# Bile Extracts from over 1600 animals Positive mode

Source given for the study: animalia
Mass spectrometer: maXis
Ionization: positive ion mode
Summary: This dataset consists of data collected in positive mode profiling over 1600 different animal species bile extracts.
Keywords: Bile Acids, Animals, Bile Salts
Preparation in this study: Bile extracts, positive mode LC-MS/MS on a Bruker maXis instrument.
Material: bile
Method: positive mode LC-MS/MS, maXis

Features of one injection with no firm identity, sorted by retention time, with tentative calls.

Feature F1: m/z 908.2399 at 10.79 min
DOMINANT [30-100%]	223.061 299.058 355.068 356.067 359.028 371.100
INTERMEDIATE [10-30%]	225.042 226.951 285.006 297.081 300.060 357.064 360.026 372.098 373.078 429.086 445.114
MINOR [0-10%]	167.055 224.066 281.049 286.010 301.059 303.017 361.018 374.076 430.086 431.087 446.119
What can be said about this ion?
Likely siloxane background ion. (p = 0.95)

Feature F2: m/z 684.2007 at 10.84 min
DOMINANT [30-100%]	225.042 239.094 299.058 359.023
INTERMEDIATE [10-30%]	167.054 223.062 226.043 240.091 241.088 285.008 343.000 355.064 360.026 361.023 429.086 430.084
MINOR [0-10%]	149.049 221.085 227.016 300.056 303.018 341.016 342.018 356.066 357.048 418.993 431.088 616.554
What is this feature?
Likely siloxane background ion. (p = 0.95)

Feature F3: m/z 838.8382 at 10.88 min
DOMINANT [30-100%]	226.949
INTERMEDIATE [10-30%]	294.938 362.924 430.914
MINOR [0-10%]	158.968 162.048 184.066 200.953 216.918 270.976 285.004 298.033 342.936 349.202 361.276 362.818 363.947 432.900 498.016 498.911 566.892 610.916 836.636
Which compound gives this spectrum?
Probably not a sample metabolite as such: salt cluster ion, C12H8O20F6Na11+. (p = 0.89)

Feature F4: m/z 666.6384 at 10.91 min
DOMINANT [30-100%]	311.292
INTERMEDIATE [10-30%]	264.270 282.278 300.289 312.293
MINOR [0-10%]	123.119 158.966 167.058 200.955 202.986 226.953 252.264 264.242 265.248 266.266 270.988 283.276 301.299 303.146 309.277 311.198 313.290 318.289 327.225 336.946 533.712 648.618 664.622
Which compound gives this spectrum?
Tentatively the lipid Cer 42:1;O3 (C42H83NO4, [M+H]+). (p = 0.58).
Peaks:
  311.292 C20H39O2+
  309.277 C20H37O2+
  300.289 C18H38NO2+
  282.278 C18H36NO+

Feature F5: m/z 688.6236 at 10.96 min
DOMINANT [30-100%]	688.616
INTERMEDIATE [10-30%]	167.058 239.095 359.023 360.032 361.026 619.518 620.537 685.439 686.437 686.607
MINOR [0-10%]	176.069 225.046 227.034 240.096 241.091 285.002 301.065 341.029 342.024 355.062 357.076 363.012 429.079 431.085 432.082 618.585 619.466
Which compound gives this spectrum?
Best ion formula, uncertain: C42H83NNaO4+. Another ion of the same compound would help confirm this.

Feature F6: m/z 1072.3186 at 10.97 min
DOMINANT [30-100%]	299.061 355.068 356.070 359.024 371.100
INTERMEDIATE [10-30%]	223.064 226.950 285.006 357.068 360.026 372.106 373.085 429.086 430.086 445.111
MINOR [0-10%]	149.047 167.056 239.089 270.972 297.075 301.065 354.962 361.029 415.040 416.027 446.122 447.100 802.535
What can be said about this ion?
Likely siloxane background ion. (p = 0.95)

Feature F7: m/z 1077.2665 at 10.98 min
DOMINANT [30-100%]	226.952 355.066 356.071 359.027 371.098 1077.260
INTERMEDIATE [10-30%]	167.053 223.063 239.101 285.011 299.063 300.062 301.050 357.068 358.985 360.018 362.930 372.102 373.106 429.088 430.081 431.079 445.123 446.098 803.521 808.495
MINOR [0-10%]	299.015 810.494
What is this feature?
Likely siloxane background ion. A better scan would help confirm this. (p = 0.93)

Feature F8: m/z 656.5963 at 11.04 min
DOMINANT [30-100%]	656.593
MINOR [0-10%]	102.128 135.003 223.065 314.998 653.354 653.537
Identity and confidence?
Best ion formula, uncertain: C41H79NNaO3+. Another ion of the same compound would help confirm this.

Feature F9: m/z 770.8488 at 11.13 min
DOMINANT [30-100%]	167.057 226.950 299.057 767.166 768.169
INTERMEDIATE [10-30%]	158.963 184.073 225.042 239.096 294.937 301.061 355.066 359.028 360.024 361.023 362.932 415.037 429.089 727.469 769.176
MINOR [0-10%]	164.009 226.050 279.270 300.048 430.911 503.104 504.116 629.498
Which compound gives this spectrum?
Probably not a sample metabolite as such: salt cluster ion, C11H7O18F6Na10+. A better scan would help confirm this. (p = 0.88)

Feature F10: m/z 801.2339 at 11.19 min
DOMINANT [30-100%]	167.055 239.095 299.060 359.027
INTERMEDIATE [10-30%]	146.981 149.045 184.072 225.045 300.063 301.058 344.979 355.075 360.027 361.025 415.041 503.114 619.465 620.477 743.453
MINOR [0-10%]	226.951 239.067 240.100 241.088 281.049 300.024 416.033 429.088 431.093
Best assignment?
Likely siloxane background ion. (p = 0.95)

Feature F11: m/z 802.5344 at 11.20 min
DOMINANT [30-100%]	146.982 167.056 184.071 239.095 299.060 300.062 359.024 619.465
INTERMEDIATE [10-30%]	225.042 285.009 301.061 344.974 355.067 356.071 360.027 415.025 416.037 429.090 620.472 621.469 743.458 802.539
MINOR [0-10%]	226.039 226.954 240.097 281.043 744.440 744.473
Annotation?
Tentatively the lipid PC 38:8 (C46H76NO8P, [M+H]+). (p = 0.58).
Peaks:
  802.539 C46H77NO8P+ (precursor)
  743.458 C43H68O8P+ (C3H9N lost)
  301.061 C16H14O4P+
  281.043 C16H9O5+
  225.042 C13H7NO3+•
  184.071 C9H12O4+•
  167.056 C8H9NO3+•
  146.982 C4H4O4P+

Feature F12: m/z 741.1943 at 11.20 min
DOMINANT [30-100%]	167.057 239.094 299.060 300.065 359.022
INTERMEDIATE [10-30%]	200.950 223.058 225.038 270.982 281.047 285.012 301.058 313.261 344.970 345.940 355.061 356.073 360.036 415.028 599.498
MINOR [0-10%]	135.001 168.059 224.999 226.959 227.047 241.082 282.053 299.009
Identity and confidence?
Likely siloxane background ion. A better scan would help confirm this. (p = 0.92)

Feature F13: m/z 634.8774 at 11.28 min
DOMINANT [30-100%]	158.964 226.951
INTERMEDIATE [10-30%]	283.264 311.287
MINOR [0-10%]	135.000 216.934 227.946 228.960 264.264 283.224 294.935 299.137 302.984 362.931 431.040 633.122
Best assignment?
Likely inorganic or metal-containing ion. (p = 0.80)

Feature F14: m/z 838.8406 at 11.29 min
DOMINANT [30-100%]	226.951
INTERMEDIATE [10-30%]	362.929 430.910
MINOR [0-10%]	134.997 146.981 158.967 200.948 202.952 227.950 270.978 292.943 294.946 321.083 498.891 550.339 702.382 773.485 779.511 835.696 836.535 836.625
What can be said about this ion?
Probably not a sample metabolite as such: salt cluster ion, C12H8O20F6Na11+. (p = 0.89)

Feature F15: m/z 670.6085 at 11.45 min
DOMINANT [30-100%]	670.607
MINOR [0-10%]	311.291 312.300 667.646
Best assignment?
Likely inorganic or metal-containing ion. A better scan would help confirm this. (p = 0.78)

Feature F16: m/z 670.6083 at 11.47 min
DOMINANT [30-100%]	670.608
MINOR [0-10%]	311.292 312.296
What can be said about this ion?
Likely inorganic or metal-containing ion. A better scan would help confirm this. (p = 0.78)

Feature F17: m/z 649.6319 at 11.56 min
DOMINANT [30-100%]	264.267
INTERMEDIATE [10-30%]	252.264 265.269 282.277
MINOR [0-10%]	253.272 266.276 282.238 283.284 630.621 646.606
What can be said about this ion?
Tentatively the lipid Cer 42:2;O2 (C42H81NO3, [M+H]+). What was isolated is the M+1 isotope of that ion. (p = 0.56)

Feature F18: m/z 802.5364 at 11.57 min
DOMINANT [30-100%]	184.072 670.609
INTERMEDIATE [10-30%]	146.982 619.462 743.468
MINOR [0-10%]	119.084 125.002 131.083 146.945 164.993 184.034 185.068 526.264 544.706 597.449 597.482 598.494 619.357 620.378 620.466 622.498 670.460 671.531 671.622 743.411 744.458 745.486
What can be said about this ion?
Likely formula C46H76NO8P ([M+H]+, ion C46H77NO8P+).

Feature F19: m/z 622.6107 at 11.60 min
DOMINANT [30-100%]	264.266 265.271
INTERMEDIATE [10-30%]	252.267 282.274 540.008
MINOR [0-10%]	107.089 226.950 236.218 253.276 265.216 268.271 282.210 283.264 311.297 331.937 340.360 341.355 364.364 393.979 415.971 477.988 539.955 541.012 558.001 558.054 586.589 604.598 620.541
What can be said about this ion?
Likely the lipid Cer 40:1;O2 (C40H79NO3, [M+H]+). A better scan would help confirm this. (p = 0.77).
Peaks:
  264.266 C18H34N+
  252.267 C17H34N+
